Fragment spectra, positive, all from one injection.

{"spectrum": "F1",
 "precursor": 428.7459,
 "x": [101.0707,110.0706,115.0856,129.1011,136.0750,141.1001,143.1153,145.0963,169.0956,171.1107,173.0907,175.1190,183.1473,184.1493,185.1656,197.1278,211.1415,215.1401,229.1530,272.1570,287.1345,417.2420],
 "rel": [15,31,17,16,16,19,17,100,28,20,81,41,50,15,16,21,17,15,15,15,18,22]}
By mass alone: 173.0907 C7H13N2O3+, 145.0963 C6H13N2O2+, 136.0750 C8H10NO+, 115.0856 C5H11N2O+, 110.0706 C5H8N3+, 101.0707 C4H9N2O+. No formula scored well. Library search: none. RT = 2.6 min

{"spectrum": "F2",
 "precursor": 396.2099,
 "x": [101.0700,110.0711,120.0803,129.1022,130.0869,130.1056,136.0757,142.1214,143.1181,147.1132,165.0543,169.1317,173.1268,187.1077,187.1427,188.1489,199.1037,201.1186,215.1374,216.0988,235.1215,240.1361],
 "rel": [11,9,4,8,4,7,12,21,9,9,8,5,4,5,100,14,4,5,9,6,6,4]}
By mass alone: 136.0757 C8H10NO+, 110.0711 C5H8N3+, 101.0700 C4H9N2O+. No formula scored well. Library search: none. RT = 2.6 min

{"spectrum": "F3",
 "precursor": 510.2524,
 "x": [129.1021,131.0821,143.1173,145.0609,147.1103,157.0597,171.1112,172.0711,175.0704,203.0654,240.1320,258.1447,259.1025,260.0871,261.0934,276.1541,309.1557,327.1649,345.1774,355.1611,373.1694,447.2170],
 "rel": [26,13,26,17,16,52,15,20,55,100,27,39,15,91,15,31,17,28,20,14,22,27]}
By mass alone: 172.0711 C6H10N3O3+, 157.0597 C6H9N2O3+, 143.1173 C7H15N2O+. No formula scored well. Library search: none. RT = 2.8 min

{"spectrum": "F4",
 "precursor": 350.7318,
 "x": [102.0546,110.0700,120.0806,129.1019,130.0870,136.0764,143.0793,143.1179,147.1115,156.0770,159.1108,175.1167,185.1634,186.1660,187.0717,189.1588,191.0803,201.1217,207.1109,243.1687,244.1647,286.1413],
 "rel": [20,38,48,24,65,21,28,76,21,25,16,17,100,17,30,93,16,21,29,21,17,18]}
By mass alone: 143.1179 C7H15N2O+, 102.0546 C4H8NO2+. No formula scored well. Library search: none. RT = 2.9 min

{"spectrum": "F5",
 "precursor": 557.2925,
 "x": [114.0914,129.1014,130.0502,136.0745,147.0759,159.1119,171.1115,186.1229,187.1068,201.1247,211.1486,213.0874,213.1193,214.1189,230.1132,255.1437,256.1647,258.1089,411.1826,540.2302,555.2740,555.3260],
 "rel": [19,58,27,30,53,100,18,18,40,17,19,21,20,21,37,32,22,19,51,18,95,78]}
By mass alone: 159.1119 C7H15N2O2+, 147.0759 C5H11N2O3+, 114.0914 C6H12NO+. No formula scored well. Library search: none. RT = 2.9 min

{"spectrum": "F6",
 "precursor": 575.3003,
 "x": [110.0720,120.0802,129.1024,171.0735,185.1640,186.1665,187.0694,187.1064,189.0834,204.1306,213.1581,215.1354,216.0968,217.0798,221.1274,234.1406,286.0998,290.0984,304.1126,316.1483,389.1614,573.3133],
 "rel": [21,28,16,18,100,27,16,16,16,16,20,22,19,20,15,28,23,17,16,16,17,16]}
No formula scored well. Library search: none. RT = 2.7 min

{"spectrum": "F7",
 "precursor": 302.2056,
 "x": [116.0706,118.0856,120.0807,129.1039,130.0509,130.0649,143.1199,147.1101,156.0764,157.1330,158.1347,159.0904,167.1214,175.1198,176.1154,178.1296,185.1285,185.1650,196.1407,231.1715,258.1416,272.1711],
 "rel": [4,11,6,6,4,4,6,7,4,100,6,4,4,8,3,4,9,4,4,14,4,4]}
Tentative composition C14H28N3O4+. Confidence 0.52. RT = 2.6 min.
Annotated peaks: 118.0856 C5H12NO2+; 130.0649 C9H8N+; 156.0764 C6H10N3O2+; 157.1330 C8H17N2O+; 159.0904 C10H11N2+; 185.1285 C9H17N2O2+; 231.1715 C14H21N3+•
Chance of each structure for C14H27N3O4 [M+H]+: Ala-Leu-Val, CC(C)CC(NC(=O)C(C)N)C(=O)NC(C(=O)O)C(C)C: 0.04; Leu-Ala-Val, CC(C)CC(N)C(=O)NC(C)C(=O)NC(C(=O)O)C(C)C: 0.04; Ala-Ile-Val, CCC(C)C(NC(=O)C(C)N)C(=O)NC(C(=O)O)C(C)C: 0.04; not listed: 0.88

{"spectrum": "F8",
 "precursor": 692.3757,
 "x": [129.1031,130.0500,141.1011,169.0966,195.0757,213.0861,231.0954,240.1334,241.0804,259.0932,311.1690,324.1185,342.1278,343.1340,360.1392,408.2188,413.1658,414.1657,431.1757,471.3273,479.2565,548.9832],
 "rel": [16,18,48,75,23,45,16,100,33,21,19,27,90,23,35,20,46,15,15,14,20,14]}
By mass alone: 169.0966 C8H13N2O2+. No formula scored well. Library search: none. RT = 3.0 min

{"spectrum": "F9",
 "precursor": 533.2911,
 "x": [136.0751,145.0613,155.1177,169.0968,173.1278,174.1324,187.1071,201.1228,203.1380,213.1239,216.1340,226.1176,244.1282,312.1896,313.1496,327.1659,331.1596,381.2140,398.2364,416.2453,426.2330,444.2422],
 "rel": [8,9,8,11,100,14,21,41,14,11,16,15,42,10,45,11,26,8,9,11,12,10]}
C22H41N6O9+; most likely C22H40N6O9 as [M+H]+. No structure assigned. Confidence 0.75. RT = 3.0 min.
Annotated peaks: 136.0751 C8H10NO+; 155.1177 C8H15N2O+; 169.0968 C8H13N2O2+; 173.1278 C8H17N2O2+; 187.1071 C8H15N2O3+; 201.1228 C9H17N2O3+; 203.1380 C9H19N2O3+; 216.1340 C9H18N3O3+; 226.1176 C10H16N3O3+; 244.1282 C10H18N3O4+; 312.1896 C15H26N3O4+; 313.1496 C13H21N4O5+; 331.1596 C13H23N4O6+; 398.2364 C17H36NO9+; 426.2330 C19H32N5O6+; 444.2422 C19H34N5O7+ loss of C3H7NO2

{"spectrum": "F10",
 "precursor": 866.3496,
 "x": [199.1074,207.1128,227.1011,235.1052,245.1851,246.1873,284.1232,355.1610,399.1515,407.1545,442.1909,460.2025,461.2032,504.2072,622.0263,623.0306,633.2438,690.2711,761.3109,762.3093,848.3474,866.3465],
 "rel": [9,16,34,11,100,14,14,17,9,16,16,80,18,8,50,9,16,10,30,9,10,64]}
Tentative composition C36H52N9O16+. Confidence 0.65. RT = 2.8 min.
Annotated peaks: 199.1074 C9H15N2O3+; 207.1128 C11H15N2O2+; 227.1011 C10H15N2O4+; 235.1052 C10H13N5O2+•; 245.1851 C12H25N2O3+; 399.1515 C17H19N8O4+; 762.3093 C30H48N7O16+; 866.3465 C36H52N9O16+ precursor

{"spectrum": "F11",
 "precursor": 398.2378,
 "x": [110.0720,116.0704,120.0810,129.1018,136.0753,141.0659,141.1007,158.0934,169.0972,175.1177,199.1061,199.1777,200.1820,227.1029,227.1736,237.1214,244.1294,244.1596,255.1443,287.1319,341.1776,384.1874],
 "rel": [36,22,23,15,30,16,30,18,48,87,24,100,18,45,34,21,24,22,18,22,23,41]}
By mass alone: 136.0753 C8H10NO+, 116.0704 C5H10NO2+. No formula scored well. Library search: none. RT = 2.8 min

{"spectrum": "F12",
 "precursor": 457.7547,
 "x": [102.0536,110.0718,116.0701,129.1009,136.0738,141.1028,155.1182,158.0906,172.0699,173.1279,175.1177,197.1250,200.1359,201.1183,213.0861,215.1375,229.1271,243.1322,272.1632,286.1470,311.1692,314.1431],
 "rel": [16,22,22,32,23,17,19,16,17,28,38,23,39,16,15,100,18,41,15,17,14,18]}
By mass alone: 173.1279 C8H17N2O2+, 116.0701 C5H10NO2+. No formula scored well. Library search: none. RT = 2.9 min

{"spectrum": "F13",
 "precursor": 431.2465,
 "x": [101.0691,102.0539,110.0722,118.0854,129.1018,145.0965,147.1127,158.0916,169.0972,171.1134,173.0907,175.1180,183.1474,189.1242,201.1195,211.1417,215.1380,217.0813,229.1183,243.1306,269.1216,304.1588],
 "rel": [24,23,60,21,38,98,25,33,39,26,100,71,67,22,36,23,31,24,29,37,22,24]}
By mass alone: 173.0907 C7H13N2O3+, 158.0916 C6H12N3O2+, 147.1127 C6H15N2O2+, 145.0965 C6H13N2O2+, 118.0854 C5H12NO2+, 102.0539 C4H8NO2+. No formula scored well. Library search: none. RT = 2.6 min

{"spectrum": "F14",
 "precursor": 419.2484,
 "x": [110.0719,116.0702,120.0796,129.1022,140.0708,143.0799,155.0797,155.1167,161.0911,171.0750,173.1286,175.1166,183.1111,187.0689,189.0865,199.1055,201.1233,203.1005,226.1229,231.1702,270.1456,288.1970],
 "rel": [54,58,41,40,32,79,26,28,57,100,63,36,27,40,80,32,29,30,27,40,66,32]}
[M+H]+ of C18H34N4O7; a weak lead is CC(C)CC(NC(=O)C(NC(=O)C(NC(=O)C(N)CO)C(C)O)C(C)C)C(=O)O or something close to it. A better scan would help confirm this. Confidence 0.50. RT = 2.7 min.
Annotated peaks: 116.0702 C5H10NO2+; 140.0708 C7H10NO2+; 143.0799 C6H11N2O2+; 155.1167 C8H15N2O+; 161.0911 C6H13N2O3+; 171.0750 C7H11N2O3+; 173.1286 C8H17N2O2+; 183.1111 C9H15N2O2+; 189.0865 C7H13N2O4+; 201.1233 C9H17N2O3+; 231.1702 C11H23N2O3+
Chance of each structure for C18H34N4O7 [M+H]+: CC(C)CC(NC(=O)C(NC(=O)C(NC(=O)C(N)CO)C(C)O)C(C)C)C(=O)O: 0.18; CCC(C)C(NC(=O)C(NC(=O)C(NC(=O)C(N)CO)C(C)O)C(C)C)C(=O)O (in silico): 0.03; not listed: 0.79

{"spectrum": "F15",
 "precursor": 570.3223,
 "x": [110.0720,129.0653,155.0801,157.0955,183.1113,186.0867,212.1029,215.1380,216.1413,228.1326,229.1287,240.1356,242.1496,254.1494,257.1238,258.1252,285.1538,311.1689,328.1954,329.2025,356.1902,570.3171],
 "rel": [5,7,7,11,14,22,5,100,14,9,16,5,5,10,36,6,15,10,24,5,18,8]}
C25H44N7O8+; most likely C25H43N7O8 as [M+H]+. No structure assigned. Confidence 0.73. RT = 2.5 min.
Annotated peaks: 129.0653 C5H9N2O2+; 155.0801 C7H11N2O2+; 183.1113 C9H15N2O2+; 186.0867 C7H12N3O3+; 212.1029 C9H14N3O3+; 215.1380 C10H19N2O3+; 228.1326 C10H18N3O3+; 229.1287 C9H17N4O3+; 242.1496 C11H20N3O3+; 254.1494 C12H20N3O3+; 257.1238 C10H17N4O4+; 329.2025 C11H29N4O7+; 356.1902 C15H26N5O5+; 570.3171 C25H44N7O8+ precursor

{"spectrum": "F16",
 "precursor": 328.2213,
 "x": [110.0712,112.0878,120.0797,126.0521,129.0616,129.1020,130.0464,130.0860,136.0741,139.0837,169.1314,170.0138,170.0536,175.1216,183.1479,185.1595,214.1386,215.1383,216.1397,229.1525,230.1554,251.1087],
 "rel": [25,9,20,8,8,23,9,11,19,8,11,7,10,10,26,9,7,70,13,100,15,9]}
Tentative composition C16H30N3O4+. A better scan would help confirm this. Confidence 0.69. RT = 2.6 min.
Annotated peaks: 110.0712 C5H8N3+; 130.0860 C6H12NO2+; 136.0741 C8H10NO+; 175.1216 C11H15N2+; 183.1479 C10H19N2O+; 215.1383 C10H19N2O3+
Chance of each structure for C16H29N3O4 [M+H]+: Ile-Pro-Val, CCC(C)C(N)C(=O)N1CCCC1C(=O)NC(C(=O)O)C(C)C: 0.18; Leu-Pro-Val, CC(C)CC(N)C(=O)N1CCCC1C(=O)NC(C(=O)O)C(C)C: 0.09; Diprotin B, CC(C)CC(NC(=O)C1CCCN1C(=O)C(N)C(C)C)C(=O)O: 0.05; CCC(C)C(NC(=O)C1CCCN1C(=O)C(N)C(C)C)C(=O)O: 0.04; not listed: 0.64

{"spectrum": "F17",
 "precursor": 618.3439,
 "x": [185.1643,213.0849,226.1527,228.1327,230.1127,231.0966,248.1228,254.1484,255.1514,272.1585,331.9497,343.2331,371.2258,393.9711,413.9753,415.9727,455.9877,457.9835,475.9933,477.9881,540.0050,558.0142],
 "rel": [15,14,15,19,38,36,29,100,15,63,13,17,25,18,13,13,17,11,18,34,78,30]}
Tentative composition C26H48N7O10+. The call may need more than this one scan. Confidence 0.66. RT = 2.8 min.
Annotated peaks: 185.1643 C10H21N2O+; 213.0849 C7H11N5O3+•; 226.1527 C9H18N6O+•; 228.1327 C10H18N3O3+; 230.1127 C9H16N3O4+; 231.0966 C9H15N2O5+; 248.1228 C9H18N3O5+; 254.1484 C12H20N3O3+; 272.1585 C12H22N3O4+; 343.2331 C16H31N4O4+

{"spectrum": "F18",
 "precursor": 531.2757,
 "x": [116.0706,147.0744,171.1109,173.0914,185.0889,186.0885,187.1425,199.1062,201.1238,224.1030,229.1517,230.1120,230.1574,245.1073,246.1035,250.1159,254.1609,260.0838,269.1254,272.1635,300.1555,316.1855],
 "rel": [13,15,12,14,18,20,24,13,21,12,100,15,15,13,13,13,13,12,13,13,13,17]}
By mass alone: 173.0914 C7H13N2O3+, 116.0706 C5H10NO2+. No formula scored well. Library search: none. RT = 2.6 min

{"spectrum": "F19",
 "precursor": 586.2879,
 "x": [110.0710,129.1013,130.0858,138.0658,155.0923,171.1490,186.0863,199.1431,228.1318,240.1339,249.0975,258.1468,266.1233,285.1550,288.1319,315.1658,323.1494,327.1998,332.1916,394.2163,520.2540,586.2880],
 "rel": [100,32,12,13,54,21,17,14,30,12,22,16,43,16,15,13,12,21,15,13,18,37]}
By mass alone: 171.1490 C9H19N2O+, 155.0923 C6H11N4O+, 138.0658 C6H8N3O+, 130.0858 C6H12NO2+, 110.0710 C5H8N3+. No formula scored well. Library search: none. RT = 2.7 min

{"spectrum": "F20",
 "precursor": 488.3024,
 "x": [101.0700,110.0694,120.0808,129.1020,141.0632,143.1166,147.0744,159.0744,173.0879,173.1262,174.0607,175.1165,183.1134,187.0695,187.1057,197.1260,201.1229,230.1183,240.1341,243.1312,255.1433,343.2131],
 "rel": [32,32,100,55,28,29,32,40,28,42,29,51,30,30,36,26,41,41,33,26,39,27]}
By mass alone: 101.0700 C4H9N2O+. No formula scored well. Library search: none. RT = 2.9 min

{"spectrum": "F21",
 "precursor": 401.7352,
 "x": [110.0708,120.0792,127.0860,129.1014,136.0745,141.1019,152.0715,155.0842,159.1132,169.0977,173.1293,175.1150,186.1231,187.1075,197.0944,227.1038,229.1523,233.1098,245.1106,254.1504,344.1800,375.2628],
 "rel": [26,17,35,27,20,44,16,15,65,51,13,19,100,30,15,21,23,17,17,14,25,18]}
By mass alone: 141.1019 C7H13N2O+, 127.0860 C6H11N2O+, 110.0708 C5H8N3+. No formula scored well. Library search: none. RT = 2.9 min

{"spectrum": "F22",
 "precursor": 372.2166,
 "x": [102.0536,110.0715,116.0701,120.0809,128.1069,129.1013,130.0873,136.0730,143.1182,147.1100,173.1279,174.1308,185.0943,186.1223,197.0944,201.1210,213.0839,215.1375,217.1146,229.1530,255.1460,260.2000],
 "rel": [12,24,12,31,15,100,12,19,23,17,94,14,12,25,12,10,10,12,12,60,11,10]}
By mass alone: 173.1279 C8H17N2O2+, 128.1069 C7H14NO+, 116.0701 C5H10NO2+. No formula scored well. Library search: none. RT = 2.9 min

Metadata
Sample origin: Mus musculus
MS platform: maXis
Preparation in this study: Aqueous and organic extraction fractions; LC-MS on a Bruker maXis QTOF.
Run details: extract: aqueous
Project: Mouse dataset
Repository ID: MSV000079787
